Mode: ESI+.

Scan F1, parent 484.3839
85.1012: 263 (C6H13+), 89.0597: 1000 (C4H9O2+), 117.0909: 44 (C6H13O2+), 133.0858: 449 (C6H13O3+), 177.1120: 119 (C8H17O4+), 229.2160: 61 (C14H29O2+), 273.2422: 43, 327.2013: 66 (C14H31O8+), 467.3575: 124 (C24H51O8+)
Annotation: Tentatively CCCCCCCCCCOCCOCCOCCOCCOCCOCCOCCO or a related isomer (C24H50O8, [M+NH4]+). Likely class: Organooxygen compounds. Observed at 5.9 min.
Structure candidates for C24H50O8 [M+NH4]+, most likely first: CCCCCCCCCCOCCOCCOCCOCCOCCOCCOCCO: 66% | not listed: 34%

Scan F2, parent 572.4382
85.1012: 240 (C6H13+), 87.0441: 58 (C4H7O2+), 89.0597: 1000 (C4H9O2+), 117.0909: 58 (C6H13O2+), 133.0858: 394 (C6H13O3+), 177.1120: 119 (C8H17O4+), 229.2163: 59 (C14H29O2+), 273.2420: 40 (C16H33O3+), 555.4098: 79 (C28H59O10+)
Annotation: Tentatively CCCCCCCCCCOCCOCCOCCOCCOCCOCCOCCOCCOCCO or a related isomer (C28H58O10, [M+NH4]+). Likely class: Organooxygen compounds. Observed at 5.9 min.
Structure candidates for C28H58O10 [M+NH4]+, most likely first: CCCCCCCCCCOCCOCCOCCOCCOCCOCCOCCOCCOCCO: 52% | CC(C)CCCCCCCOCCOCCOCCOCCOCCOCCOCCOCCOCCO: 4% | not listed: 44%

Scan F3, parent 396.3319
85.1012: 248 (C6H13+), 89.0597: 1000 (C4H9O2+), 133.0858: 409 (C6H13O3+), 177.1121: 77 (C8H17O4+), 229.2162: 45, 239.1488: 134 (C10H23O6+), 379.3050: 276 (C20H43O6+)
Annotation: Tentatively 2-[2-[2-[2-(2-decoxyethoxy)ethoxy]ethoxy]ethoxy]ethanol, CCCCCCCCCCOCCOCCOCCOCCOCCO or a related isomer (C20H42O6, [M+NH4]+). Likely class: Organooxygen compounds. Observed at 5.9 min.
Structure candidates for C20H42O6 [M+NH4]+, most likely first: 2-[2-[2-[2-(2-decoxyethoxy)ethoxy]ethoxy]ethoxy]ethanol, CCCCCCCCCCOCCOCCOCCOCCOCCO: 52% | CCCCC(C)CCCCOCCOCCOCCOCCOCCO: 6% | CCCCCCC(C)CCOCCOCCOCCOCCOCCO: 5% | CC(C)CCCCCCCOCCOCCOCCOCCOCCO: 4% | CCCCCC(C)CCCOCCOCCOCCOCCOCCO: 4% | not listed: 29%

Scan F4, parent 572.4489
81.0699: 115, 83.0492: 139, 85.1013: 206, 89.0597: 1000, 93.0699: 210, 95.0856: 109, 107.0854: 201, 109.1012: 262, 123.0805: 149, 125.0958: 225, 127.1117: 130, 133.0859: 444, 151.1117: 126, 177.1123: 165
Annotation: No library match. No formula scored well. Fragments with one fitting formula: 151.1117 C10H15O+, 133.0859 C6H13O3+, 127.1117 C8H15O+, 125.0958 C8H13O+, 123.0805 C8H11O+, 109.1012 C8H13+, 107.0854 C8H11+, 95.0856 C7H11+, 93.0699 C7H9+, 89.0597 C4H9O2+, 85.1013 C6H13+, 83.0492 C5H7O+, 81.0699 C6H9+. Possible markers: 133.0859 (polyethylene glycol unit), 89.0597 (polyethylene glycol unit). Observed at 5.9 min.

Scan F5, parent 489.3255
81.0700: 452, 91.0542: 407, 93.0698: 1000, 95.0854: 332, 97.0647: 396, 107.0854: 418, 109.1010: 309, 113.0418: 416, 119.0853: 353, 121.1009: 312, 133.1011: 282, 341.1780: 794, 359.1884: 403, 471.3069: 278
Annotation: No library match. No formula scored well. Fragments with one fitting formula: 133.1011 C10H13+, 121.1009 C9H13+, 119.0853 C9H11+, 109.1010 C8H13+, 107.0854 C8H11+, 97.0647 C6H9O+, 95.0854 C7H11+, 93.0698 C7H9+, 91.0542 C7H7+, 81.0700 C6H9+. Possible markers: 91.0542 (benzyl or tropylium). Observed at 5.9 min.

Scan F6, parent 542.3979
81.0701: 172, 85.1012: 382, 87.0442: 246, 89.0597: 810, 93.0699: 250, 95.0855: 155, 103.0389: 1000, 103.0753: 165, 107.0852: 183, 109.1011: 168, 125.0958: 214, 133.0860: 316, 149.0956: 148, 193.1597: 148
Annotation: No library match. No formula scored well. Fragments with one fitting formula: 133.0860 C6H13O3+, 125.0958 C8H13O+, 109.1011 C8H13+, 107.0852 C8H11+, 103.0753 C5H11O2+, 103.0389 C4H7O3+, 95.0855 C7H11+, 93.0699 C7H9+, 89.0597 C4H9O2+, 87.0442 C4H7O2+, 85.1012 C6H13+, 81.0701 C6H9+. Possible markers: 133.0860 (polyethylene glycol unit), 89.0597 (polyethylene glycol unit). Observed at 5.9 min.

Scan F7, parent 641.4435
81.0700: 335 (C6H9+), 93.0698: 220 (C7H9+), 95.0854: 460 (C7H11+), 107.0852: 336 (C8H11+), 109.1011: 251 (C8H13+), 121.1010: 208 (C9H13+), 137.1323: 280 (C10H17+), 155.1430: 279 (C10H19O+), 241.1586: 321 (C17H21O+), 255.1738: 233 (C18H23O+), 281.1902: 218 (C20H25O+), 435.3263: 449 (C30H43O2+), 605.4217: 283 (C39H57O5+), 623.4307: 1000 (C39H59O6+)
Annotation: Best ion formula, uncertain: C39H61O7+. Another ion of the same compound would help confirm this. Observed at 5.9 min.

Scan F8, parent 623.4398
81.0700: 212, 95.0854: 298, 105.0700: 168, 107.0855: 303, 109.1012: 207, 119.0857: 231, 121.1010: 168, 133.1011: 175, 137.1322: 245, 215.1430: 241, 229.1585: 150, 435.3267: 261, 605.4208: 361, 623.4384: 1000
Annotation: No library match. No formula scored well. Fragments with one fitting formula: 137.1322 C10H17+, 133.1011 C10H13+, 121.1010 C9H13+, 119.0857 C9H11+, 109.1012 C8H13+, 107.0855 C8H11+, 105.0700 C8H9+, 95.0854 C7H11+, 81.0700 C6H9+. Observed at 5.9 min.

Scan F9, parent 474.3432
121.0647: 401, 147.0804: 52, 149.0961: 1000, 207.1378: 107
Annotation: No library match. Tentative formulas, best first: C25H48NO7+ (100% of fragment height); C26H52NO2S2+ (100% of fragment height). If C25H48NO7+: fragments: 207.1378 C13H19O2+, 149.0961 C10H13O+, 147.0804 C10H11O+, 121.0647 C8H9O+. Observed at 6.0 min.

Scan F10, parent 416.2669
85.1012: 157 (C6H13+), 89.0597: 1000 (C4H9O2+), 97.1011: 40 (C7H13+), 107.0702: 53 (C4H11O3+), 133.0858: 279 (C6H13O3+), 151.0964: 681 (C6H15O4+), 319.2841: 741 (C18H39O4+)
Annotation: Tentatively 2-[2-(2-dodecoxyethoxy)ethoxy]ethyl hydrogen sulfate, CCCCCCCCCCCCOCCOCCOCCOS(=O)(=O)O or a related isomer (C18H38O7S, [M+NH4]+). Likely class: Organic sulfuric acids and derivatives. Observed at 6.0 min.
Structure candidates for C18H38O7S [M+NH4]+, most likely first: 2-[2-(2-dodecoxyethoxy)ethoxy]ethyl hydrogen sulfate, CCCCCCCCCCCCOCCOCCOCCOS(=O)(=O)O: 70% | not listed: 30%

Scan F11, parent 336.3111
85.1013: 192 (C6H13+), 89.0597: 1000, 107.0705: 53 (C4H11O3+), 133.0858: 235, 151.0965: 487 (C6H15O4+), 319.2843: 207 (C18H39O4+)
Annotation: Likely Triethylene Glycol Monododecyl Ether, CCCCCCCCCCCCOCCOCCOCCO or a close isomer (C18H38O4, [M+NH4]+). Likely class: Organooxygen compounds. Observed at 6.0 min.
Structure candidates for C18H38O4 [M+NH4]+, most likely first: Triethylene Glycol Monododecyl Ether, CCCCCCCCCCCCOCCOCCOCCO: 72% | 2-[2-[2-(10-methylundecoxy)ethoxy]ethoxy]ethanol, CC(C)CCCCCCCCCOCCOCCOCCO: 6% | 2-[2-[2-(3-methylundecoxy)ethoxy]ethoxy]ethanol, CCCCCCCCC(C)CCOCCOCCOCCO: 5% | 2-[2-[2-(9-methylundecoxy)ethoxy]ethoxy]ethanol, CCC(C)CCCCCCCCOCCOCCOCCO: 4% | 2-[2-[2-(5-methylundecoxy)ethoxy]ethoxy]ethanol, CCCCCCC(C)CCCCOCCOCCOCCO: 3% | not listed: 10%

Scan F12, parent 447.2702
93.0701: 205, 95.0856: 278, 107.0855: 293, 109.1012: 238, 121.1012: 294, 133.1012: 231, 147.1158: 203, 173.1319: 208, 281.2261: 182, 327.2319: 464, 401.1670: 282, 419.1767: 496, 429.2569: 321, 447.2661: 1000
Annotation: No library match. No formula scored well. Fragments with one fitting formula: 173.1319 C13H17+, 133.1012 C10H13+, 121.1012 C9H13+, 109.1012 C8H13+, 107.0855 C8H11+, 95.0856 C7H11+, 93.0701 C7H9+. Observed at 6.0 min.

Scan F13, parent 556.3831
81.0699: 277 (C6H9+), 91.0542: 421 (C7H7+), 93.0698: 1000 (C7H9+), 95.0491: 276 (C6H7O+), 95.0855: 254 (C7H11+), 99.0439: 378 (C5H7O2+), 107.0855: 529 (C8H11+), 109.1012: 481 (C8H13+), 111.0804: 332 (C7H11O+), 123.0801: 255 (C8H11O+), 125.0959: 370 (C8H13O+), 127.1117: 296 (C8H15O+), 143.1064: 240 (C8H15O2+), 151.1117: 258 (C10H15O+)
Annotation: Best ion formula, uncertain: C30H54NO8+. Another ion of the same compound would help confirm this. Observed at 6.0 min.

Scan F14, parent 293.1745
79.0543: 360 (C6H7+), 81.0699: 668 (C6H9+), 93.0699: 525 (C7H9+), 95.0491: 621 (C6H7O+), 95.0855: 649 (C7H11+), 107.0855: 461 (C8H11+), 109.1012: 428 (C8H13+), 119.0855: 401 (C9H11+), 121.1011: 378 (C9H13+), 123.0803: 490 (C8H11O+), 149.0235: 606 (C8H5O3+), 151.1116: 1000 (C10H15O+), 163.1113: 386 (C11H15O+), 275.2001: 544
Annotation: C17H25O4+; most likely C17H24O4 as [M+H]+. No structure assigned. Observed at 6.0 min.

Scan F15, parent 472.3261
81.0700: 111 (C6H9+), 83.0857: 65 (C6H11+), 91.0542: 330 (C7H7+), 93.0699: 1000 (C7H9+), 95.0489: 154 (C6H7O+), 107.0856: 141 (C8H11+), 111.0804: 195 (C7H11O+), 113.9637: 370, 125.0959: 171 (C8H13O+), 131.9742: 118, 143.1062: 87 (C8H15O2+), 211.9309: 135, 287.1668: 268, 385.1348: 91
Annotation: Best ion formula, uncertain: C25H46NO7+. Observed at 6.0 min.

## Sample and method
Source given for the study: Homo sapiens
Instrument: Q Exactive
Study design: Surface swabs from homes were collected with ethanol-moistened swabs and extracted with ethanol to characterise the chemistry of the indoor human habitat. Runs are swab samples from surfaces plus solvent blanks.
Extract: ethanol
Material: surface swab
Setting: house
Title: Homechem LCMS data
